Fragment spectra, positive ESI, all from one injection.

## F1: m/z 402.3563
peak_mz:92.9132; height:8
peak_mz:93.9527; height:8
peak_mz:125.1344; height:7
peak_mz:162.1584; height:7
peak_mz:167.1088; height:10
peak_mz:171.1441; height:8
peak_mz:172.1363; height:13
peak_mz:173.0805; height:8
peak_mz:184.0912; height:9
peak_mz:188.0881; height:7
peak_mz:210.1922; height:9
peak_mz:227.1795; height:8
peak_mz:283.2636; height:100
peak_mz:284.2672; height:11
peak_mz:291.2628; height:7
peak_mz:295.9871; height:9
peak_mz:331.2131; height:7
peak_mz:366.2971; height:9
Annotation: Small ions: 162.1584 C7H20N3O+, 125.1344 C9H17+. Eluted at 147 s.

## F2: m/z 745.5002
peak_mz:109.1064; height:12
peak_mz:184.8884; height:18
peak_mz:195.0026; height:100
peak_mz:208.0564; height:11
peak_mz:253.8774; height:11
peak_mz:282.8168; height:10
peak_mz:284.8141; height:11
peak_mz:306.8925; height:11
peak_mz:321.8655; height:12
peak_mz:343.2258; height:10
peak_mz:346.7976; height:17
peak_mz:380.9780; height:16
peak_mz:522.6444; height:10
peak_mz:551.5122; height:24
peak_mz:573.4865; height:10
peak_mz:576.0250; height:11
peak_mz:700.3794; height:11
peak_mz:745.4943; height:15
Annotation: Ion formula probably C38H75NaO10P+. Eluted at 914 s.
Annotated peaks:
745.4943: precursor
195.0026: C3H9NaO6P+

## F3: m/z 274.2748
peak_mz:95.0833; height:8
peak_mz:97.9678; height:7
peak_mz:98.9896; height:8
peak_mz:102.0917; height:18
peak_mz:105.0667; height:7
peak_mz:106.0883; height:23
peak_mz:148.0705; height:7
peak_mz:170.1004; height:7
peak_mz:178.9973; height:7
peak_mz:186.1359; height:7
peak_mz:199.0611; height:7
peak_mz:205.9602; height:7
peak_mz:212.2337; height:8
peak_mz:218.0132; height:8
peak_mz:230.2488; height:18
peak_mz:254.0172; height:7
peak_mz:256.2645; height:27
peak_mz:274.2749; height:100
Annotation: Ion formula probably C16H36NO2+. Eluted at 1079 s.

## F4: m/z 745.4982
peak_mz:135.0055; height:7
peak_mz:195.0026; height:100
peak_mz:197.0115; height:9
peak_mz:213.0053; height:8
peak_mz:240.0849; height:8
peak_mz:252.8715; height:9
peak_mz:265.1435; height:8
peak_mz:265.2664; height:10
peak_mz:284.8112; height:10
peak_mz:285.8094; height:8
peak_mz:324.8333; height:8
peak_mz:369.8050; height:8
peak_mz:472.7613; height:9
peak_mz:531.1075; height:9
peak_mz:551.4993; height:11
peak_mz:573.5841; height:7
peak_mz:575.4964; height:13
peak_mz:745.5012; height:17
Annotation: Likely formula C38H75O10P ([M+Na]+, ion C38H75NaO10P+). Likely class: Glycerophospholipids. Eluted at 1144 s.
Annotated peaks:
745.5012: precursor
195.0026: C3H9NaO6P+

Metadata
MS platform: maXis
Run type: blank
Title: Cave Bacteria Metabolic Profiling
